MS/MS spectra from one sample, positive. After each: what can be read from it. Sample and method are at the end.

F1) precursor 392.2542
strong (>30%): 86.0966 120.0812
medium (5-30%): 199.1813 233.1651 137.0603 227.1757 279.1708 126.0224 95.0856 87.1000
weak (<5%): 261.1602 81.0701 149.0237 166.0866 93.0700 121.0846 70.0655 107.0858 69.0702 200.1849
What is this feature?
[M+H]+ of C21H33N3O4; a weak lead is Leu-Phe-Ile, CCC(C)C(NC(=O)C(Cc1ccccc1)NC(=O)C(N)CC(C)C)C(=O)O or something close to it. A better scan would help confirm this. RT = 2.8 min.
Annotated peaks: 81.0701 C6H9+; 86.0966 C5H12N+; 93.0700 C7H9+; 95.0856 C7H11+; 120.0812 C8H10N+; 137.0603 C8H9O2+; 149.0237 C8H5O3+; 166.0866 C9H12NO2+; 199.1813 C11H23N2O+; 227.1757 C12H23N2O2+; 233.1651 C14H21N2O+; 261.1602 C15H21N2O2+; 279.1708 C15H23N2O3+
Ranked candidates for C21H33N3O4 [M+H]+: Ile-Phe-Ile, CCC(C)C(N)C(=O)NC(Cc1ccccc1)C(=O)NC(C(=O)O)C(C)CC (8%); Leu-Phe-Ile, CCC(C)C(NC(=O)C(Cc1ccccc1)NC(=O)C(N)CC(C)C)C(=O)O (6%); Leu-Phe-Leu, CC(C)CC(N)C(=O)NC(Cc1ccccc1)C(=O)NC(CC(C)C)C(=O)O (4%); other (82%)

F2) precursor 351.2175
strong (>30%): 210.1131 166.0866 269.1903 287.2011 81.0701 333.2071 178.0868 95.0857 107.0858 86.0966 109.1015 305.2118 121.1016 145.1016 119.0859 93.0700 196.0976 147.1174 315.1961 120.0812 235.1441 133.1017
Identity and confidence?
Mass differences fit H2O to 333.2071, 2 H2O to 315.1961, CH2O2 to 305.2118, CH2O2 + H2O to 287.2011. Fragments with one fitting formula: 147.1174 C11H15+, 145.1016 C11H13+, 133.1017 C10H13+, 121.1016 C9H13+, 120.0812 C8H10N+, 119.0859 C9H11+, 109.1015 C8H13+, 107.0858 C8H11+, 95.0857 C7H11+, 93.0700 C7H9+, 86.0966 C5H12N+, 81.0701 C6H9+. Commonly read as 120.0812 (phenylalanine immonium), 86.0966 (leucine or isoleucine immonium), though other structures fit. RT = 2.8 min

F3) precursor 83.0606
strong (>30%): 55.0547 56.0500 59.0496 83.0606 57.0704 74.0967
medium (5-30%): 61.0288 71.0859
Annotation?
Ion formula C4H7N2+; adduct and structure open. RT = 2.9 min

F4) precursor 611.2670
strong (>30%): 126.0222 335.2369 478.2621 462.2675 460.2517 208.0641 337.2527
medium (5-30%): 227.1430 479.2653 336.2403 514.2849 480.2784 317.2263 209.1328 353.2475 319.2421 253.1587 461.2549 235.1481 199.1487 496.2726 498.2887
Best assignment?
Likely formula C26H43NO10S2 ([M+NH4]+, ion C26H47N2O10S2+). RT = 2.9 min.
Annotated peaks: 126.0222 C2H8NO3S+; 199.1487 C15H19+; 208.0641 C7H14NO4S+; 227.1430 C16H19O+; 460.2517 C23H40O7S+•; 514.2849 C26H44NO7S+ (loss of H3NO3S)

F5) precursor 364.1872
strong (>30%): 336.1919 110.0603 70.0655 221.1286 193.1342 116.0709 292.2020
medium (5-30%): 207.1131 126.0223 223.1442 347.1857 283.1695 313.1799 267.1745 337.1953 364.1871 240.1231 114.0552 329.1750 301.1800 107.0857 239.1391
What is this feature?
Best ion formula, uncertain: C18H26N3O5+. The call may need more than this one scan. RT = 2.9 min.
Annotated peaks: 70.0655 C4H8N+; 107.0857 C8H11+; 110.0603 C6H8NO+; 114.0552 C5H8NO2+; 116.0709 C5H10NO2+; 193.1342 C11H17N2O+; 207.1131 C11H15N2O2+; 221.1286 C12H17N2O2+; 223.1442 C12H19N2O2+; 239.1391 C12H19N2O3+; 240.1231 C12H18NO4+; 267.1745 C17H21N3+•; 283.1695 C17H21N3O+•; 292.2020 C16H26N3O2+ (loss of C2O3); 301.1800 C17H23N3O2+•; 329.1750 C18H23N3O3+•; 336.1919 C17H26N3O4+ (loss of CO); 347.1857 C18H25N3O4+•; 364.1871 C18H26N3O5+ (precursor)
Ranked candidates for C18H25N3O5 [M+H]+: Phe-Thr-Pro, CC(O)C(NC(=O)C(N)Cc1ccccc1)C(=O)N1CCCC1C(=O)O (39%); other (61%)

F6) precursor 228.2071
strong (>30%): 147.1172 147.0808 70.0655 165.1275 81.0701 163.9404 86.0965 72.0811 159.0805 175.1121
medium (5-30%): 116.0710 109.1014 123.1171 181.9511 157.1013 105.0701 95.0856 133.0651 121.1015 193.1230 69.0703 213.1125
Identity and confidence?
Best ion formula, uncertain: C12H26N3O+. The call may need more than this one scan. RT = 2.9 min

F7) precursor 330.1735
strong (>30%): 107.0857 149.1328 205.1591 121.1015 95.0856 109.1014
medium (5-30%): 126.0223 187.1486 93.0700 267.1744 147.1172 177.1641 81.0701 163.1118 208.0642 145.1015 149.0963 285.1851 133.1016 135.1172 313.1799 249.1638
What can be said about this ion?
Best ion formula, uncertain: C16H28NO4S+. The call may need more than this one scan. RT = 2.9 min.
Annotated peaks: 81.0701 C6H9+; 93.0700 C7H9+; 95.0856 C7H11+; 107.0857 C8H11+; 109.1014 C8H13+; 121.1015 C9H13+; 133.1016 C10H13+; 135.1172 C10H15+; 145.1015 C11H13+; 147.1172 C11H15+; 149.0963 C10H13O+; 149.1328 C11H17+; 163.1118 C11H15O+; 177.1641 C13H21+; 187.1486 C14H19+; 205.1591 C14H21O+; 208.0642 C7H14NO4S+

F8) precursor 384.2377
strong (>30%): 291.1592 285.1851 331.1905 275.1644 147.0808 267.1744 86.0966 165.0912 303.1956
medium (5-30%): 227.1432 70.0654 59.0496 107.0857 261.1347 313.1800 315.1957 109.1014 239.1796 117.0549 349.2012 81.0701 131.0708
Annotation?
Best ion formula, uncertain: C20H34NO6+. RT = 2.9 min.
Annotated peaks: 59.0496 C3H7O+; 81.0701 C6H9+; 107.0857 C8H11+; 109.1014 C8H13+; 117.0549 C5H9O3+; 131.0708 C6H11O3+; 147.0808 C10H11O+; 165.0912 C10H13O2+; 239.1796 C18H23+; 261.1347 C12H21O6+; 267.1744 C19H23O+; 275.1644 C17H23O3+; 285.1851 C19H25O2+ (loss of CH9NO4); 291.1592 C17H23O4+ (loss of C3H11NO2); 303.1956 C19H27O3+ (loss of CH7NO3); 313.1800 C20H25O3+ (loss of H9NO3); 331.1905 C20H27O4+ (loss of 2 H2O + NH3); 349.2012 C20H29O5+ (loss of H2O + NH3)

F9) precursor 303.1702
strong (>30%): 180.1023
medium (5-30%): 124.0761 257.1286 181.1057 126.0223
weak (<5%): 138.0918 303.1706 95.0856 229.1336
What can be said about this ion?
Best ion formula, uncertain: C17H23N2O3+. RT = 2.9 min.
Annotated peaks: 124.0761 C7H10NO+; 138.0918 C8H12NO+; 180.1023 C10H14NO2+; 257.1286 C15H17N2O2+ (loss of C2H6O); 303.1706 C17H23N2O3+ (precursor)

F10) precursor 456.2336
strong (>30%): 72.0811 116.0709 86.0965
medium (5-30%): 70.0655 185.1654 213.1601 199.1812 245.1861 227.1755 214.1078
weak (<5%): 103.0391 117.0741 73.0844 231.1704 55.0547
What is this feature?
Tentative formulas, best first: C21H34N3O8+ (93% of fragment height). If right, neutral C21H33N3O8, [M+H]+. If C21H34N3O8+: main product ions: 245.1861 C12H25N2O3+, 227.1755 C12H23N2O2+, 214.1078 C10H16NO4+, 213.1601 C11H21N2O2+, 199.1812 C11H23N2O+, 185.1654 C10H21N2O+, 116.0709 C5H10NO2+, 103.0391 C4H7O3+, 86.0965 C5H12N+, 72.0811 C4H10N+, 70.0655 C4H8N+. RT = 2.9 min

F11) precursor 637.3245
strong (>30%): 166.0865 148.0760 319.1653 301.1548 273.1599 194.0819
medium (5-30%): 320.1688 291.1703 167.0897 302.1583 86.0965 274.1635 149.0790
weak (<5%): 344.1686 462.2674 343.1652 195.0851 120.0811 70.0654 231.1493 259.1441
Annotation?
Best ion formula, uncertain: C34H45N4O8+. RT = 2.9 min.
Annotated peaks: 86.0965 C5H12N+; 148.0760 C9H10NO+; 166.0865 C9H12NO2+; 194.0819 C10H12NO3+; 273.1599 C16H21N2O2+; 291.1703 C16H23N2O3+; 301.1548 C17H21N2O3+; 319.1653 C17H23N2O4+

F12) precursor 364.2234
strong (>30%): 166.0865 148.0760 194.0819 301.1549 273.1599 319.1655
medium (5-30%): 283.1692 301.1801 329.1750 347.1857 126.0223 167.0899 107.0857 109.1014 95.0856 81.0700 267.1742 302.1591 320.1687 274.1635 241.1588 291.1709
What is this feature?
Best ion formula, uncertain: C19H30N3O4+. A better scan would help confirm this. RT = 2.9 min.
Annotated peaks: 81.0700 C6H9+; 95.0856 C7H11+; 107.0857 C8H11+; 109.1014 C8H13+; 148.0760 C9H10NO+; 166.0865 C9H12NO2+; 194.0819 C10H12NO3+; 241.1588 C17H21O+; 273.1599 C16H21N2O2+ (loss of C3H9NO2); 291.1709 C16H23N2O3+ (loss of C3H7NO); 301.1549 C17H21N2O3+ (loss of C2H9NO); 319.1655 C17H23N2O4+ (loss of C2H7N)

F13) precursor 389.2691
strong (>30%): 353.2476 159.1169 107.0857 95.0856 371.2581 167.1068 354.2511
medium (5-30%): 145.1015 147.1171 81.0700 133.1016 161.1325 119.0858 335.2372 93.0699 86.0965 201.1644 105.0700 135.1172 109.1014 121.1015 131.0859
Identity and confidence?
Mass differences fit H2O to 371.2581, 2 H2O to 353.2476, 3 H2O to 335.2372. Fragments with one fitting formula: 161.1325 C12H17+, 159.1169 C12H15+, 147.1171 C11H15+, 145.1015 C11H13+, 135.1172 C10H15+, 133.1016 C10H13+, 131.0859 C10H11+, 121.1015 C9H13+, 119.0858 C9H11+, 109.1014 C8H13+, 107.0857 C8H11+, 105.0700 C8H9+, 95.0856 C7H11+, 93.0699 C7H9+, 86.0965 C5H12N+, 81.0700 C6H9+. Commonly read as 86.0965 (leucine or isoleucine immonium), though other structures fit. RT = 3.0 min

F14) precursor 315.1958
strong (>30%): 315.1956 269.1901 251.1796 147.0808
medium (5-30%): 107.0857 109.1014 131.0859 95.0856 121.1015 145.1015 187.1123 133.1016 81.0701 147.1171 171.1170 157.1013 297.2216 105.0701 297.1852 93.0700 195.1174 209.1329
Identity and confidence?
Mass differences fit H2O to 297.1852, CH2O2 to 269.1901, CH2O2 + H2O to 251.1796. Fragments with one fitting formula: 171.1170 C13H15+, 157.1013 C12H13+, 147.1171 C11H15+, 145.1015 C11H13+, 133.1016 C10H13+, 131.0859 C10H11+, 121.1015 C9H13+, 109.1014 C8H13+, 107.0857 C8H11+, 105.0701 C8H9+, 95.0856 C7H11+, 93.0700 C7H9+, 81.0701 C6H9+. RT = 3.0 min

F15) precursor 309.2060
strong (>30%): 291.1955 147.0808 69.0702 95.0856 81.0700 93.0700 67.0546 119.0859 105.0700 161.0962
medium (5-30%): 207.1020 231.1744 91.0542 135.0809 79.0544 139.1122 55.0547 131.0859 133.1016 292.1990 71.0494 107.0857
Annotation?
Mass differences fit H2O to 291.1955. Fragments with one fitting formula: 139.1122 C9H15O+, 135.0809 C9H11O+, 133.1016 C10H13+, 131.0859 C10H11+, 119.0859 C9H11+, 107.0857 C8H11+, 105.0700 C8H9+, 95.0856 C7H11+, 93.0700 C7H9+, 91.0542 C7H7+, 81.0700 C6H9+, 79.0544 C6H7+, 71.0494 C4H7O+, 69.0702 C5H9+, 67.0546 C5H7+, 55.0547 C4H7+. Commonly read as 91.0542 (benzyl or tropylium), though other structures fit. RT = 3.0 min

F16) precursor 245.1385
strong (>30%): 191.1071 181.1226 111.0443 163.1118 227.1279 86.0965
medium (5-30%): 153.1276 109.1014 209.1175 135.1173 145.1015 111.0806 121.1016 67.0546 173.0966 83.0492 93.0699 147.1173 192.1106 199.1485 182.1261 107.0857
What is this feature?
Mass differences fit H2O to 227.1279, 2 H2O to 209.1175, 3 H2O to 191.1071, CH2O2 + H2O to 181.1226. Fragments with one fitting formula: 153.1276 C10H17O+, 135.1173 C10H15+, 121.1016 C9H13+, 111.0806 C7H11O+, 111.0443 C6H7O2+, 109.1014 C8H13+, 107.0857 C8H11+, 93.0699 C7H9+, 86.0965 C5H12N+, 83.0492 C5H7O+, 67.0546 C5H7+. Commonly read as 86.0965 (leucine or isoleucine immonium), though other structures fit. RT = 3.0 min

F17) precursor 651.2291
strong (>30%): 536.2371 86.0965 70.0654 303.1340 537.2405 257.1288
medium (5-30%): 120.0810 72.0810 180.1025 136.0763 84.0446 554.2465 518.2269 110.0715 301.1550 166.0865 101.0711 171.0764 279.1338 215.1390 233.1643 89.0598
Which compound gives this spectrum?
Fragments with one fitting formula: 171.0764 C7H11N2O3+, 136.0763 C8H10NO+, 120.0810 C8H10N+, 110.0715 C5H8N3+, 101.0711 C4H9N2O+, 89.0598 C4H9O2+, 86.0965 C5H12N+, 84.0446 C4H6NO+, 72.0810 C4H10N+, 70.0654 C4H8N+. Commonly read as 120.0810 (phenylalanine immonium), 86.0965 (leucine or isoleucine immonium), 70.0654 (proline immonium), though other structures fit. RT = 3.0 min

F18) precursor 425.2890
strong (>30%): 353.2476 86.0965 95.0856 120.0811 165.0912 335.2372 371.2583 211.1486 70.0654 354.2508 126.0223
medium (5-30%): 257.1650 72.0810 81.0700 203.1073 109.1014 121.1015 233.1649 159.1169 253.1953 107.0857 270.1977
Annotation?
Mass differences fit 3 H2O to 371.2583. Fragments with one fitting formula: 159.1169 C12H15+, 121.1015 C9H13+, 120.0811 C8H10N+, 109.1014 C8H13+, 107.0857 C8H11+, 95.0856 C7H11+, 86.0965 C5H12N+, 81.0700 C6H9+, 72.0810 C4H10N+, 70.0654 C4H8N+. Commonly read as 120.0811 (phenylalanine immonium), 86.0965 (leucine or isoleucine immonium), 70.0654 (proline immonium), though other structures fit. RT = 3.0 min

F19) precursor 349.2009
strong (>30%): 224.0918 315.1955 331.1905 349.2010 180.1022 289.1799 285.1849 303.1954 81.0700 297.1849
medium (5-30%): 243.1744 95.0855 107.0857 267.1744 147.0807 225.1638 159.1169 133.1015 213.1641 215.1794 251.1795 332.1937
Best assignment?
Ion formula C20H29O5+; adduct and structure open. RT = 3.0 min.
Annotated peaks: 81.0700 C6H9+; 95.0855 C7H11+; 107.0857 C8H11+; 133.1015 C10H13+; 147.0807 C10H11O+; 159.1169 C12H15+; 213.1641 C16H21+; 215.1794 C16H23+; 225.1638 C17H21+; 243.1744 C17H23O+; 251.1795 C19H23+ (loss of CH6O5); 267.1744 C19H23O+ (loss of CH6O4); 285.1849 C19H25O2+ (loss of CH2O2 + H2O); 289.1799 C18H25O3+ (loss of C2H4O2); 303.1954 C19H27O3+ (loss of CH2O2); 331.1905 C20H27O4+ (loss of H2O); 349.2010 C20H29O5+ (precursor)

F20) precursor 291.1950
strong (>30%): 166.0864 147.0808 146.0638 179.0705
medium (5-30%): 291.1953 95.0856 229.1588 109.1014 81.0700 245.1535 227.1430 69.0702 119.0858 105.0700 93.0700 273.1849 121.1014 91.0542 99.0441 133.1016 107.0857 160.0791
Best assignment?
Ion formula C18H27O3+; adduct and structure open. RT = 3.0 min.
Annotated peaks: 69.0702 C5H9+; 81.0700 C6H9+; 91.0542 C7H7+; 93.0700 C7H9+; 95.0856 C7H11+; 99.0441 C5H7O2+; 105.0700 C8H9+; 107.0857 C8H11+; 109.1014 C8H13+; 119.0858 C9H11+; 121.1014 C9H13+; 133.1016 C10H13+; 147.0808 C10H11O+; 179.0705 C10H11O3+; 227.1430 C16H19O+ (loss of C2H8O2); 229.1588 C16H21O+ (loss of C2H6O2); 245.1535 C16H21O2+ (loss of C2H6O); 273.1849 C18H25O2+ (loss of H2O); 291.1953 C18H27O3+ (precursor)

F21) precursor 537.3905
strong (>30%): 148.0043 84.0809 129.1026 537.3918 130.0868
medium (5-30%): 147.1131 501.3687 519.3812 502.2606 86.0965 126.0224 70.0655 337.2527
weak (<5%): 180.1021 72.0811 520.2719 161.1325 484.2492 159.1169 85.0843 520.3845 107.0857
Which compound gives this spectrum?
Likely formula C30H52N2O6 ([M+H]+, ion C30H53N2O6+). Class: Steroids and steroid derivatives. RT = 3.0 min.
Annotated peaks: 70.0655 C4H8N+; 72.0811 C4H10N+; 84.0809 C5H10N+; 86.0965 C5H12N+; 129.1026 C6H13N2O+; 130.0868 C6H12NO2+; 147.1131 C6H15N2O2+; 159.1169 C12H15+; 161.1325 C12H17+; 180.1021 C10H14NO2+; 501.3687 C30H49N2O4+ (loss of 2 H2O); 519.3812 C30H51N2O5+ (loss of H2O); 537.3918 C30H53N2O6+ (precursor)
Ranked candidates for C30H52N2O6 [M+H]+: Lys-bMCA, CC(CCC(=O)NC(CCCCN)C(=O)O)C1CCC2C3C(O)C(O)C4CC(O)CCC4(C)C3CCC12C (in silico) (7%); Lys-CA, CC(CCC(=O)NC(CCCCN)C(=O)O)C1CCC2C3C(O)CC4CC(O)CCC4(C)C3CC(O)C12C (5%); other (88%)

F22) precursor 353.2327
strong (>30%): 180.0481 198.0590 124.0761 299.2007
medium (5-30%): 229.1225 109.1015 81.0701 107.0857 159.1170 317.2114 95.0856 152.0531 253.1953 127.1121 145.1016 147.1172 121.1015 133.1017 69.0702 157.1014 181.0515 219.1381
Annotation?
Best ion formula, uncertain: C20H33O5+. RT = 3.0 min.
Annotated peaks: 69.0702 C5H9+; 81.0701 C6H9+; 95.0856 C7H11+; 107.0857 C8H11+; 109.1015 C8H13+; 121.1015 C9H13+; 127.1121 C8H15O+; 133.1017 C10H13+; 145.1016 C11H13+; 147.1172 C11H15+; 157.1014 C12H13+; 159.1170 C12H15+; 219.1381 C14H19O2+; 253.1953 C19H25+; 299.2007 C20H27O2+ (loss of 3 H2O); 317.2114 C20H29O3+ (loss of 2 H2O)

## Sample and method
Organism or sample type: Mus musculus
Mass spectrometer: Q-Exactive
Sample: material: feces
Study: assorted dataset
Tags: hypoxia atherosclerosis sleep apnea
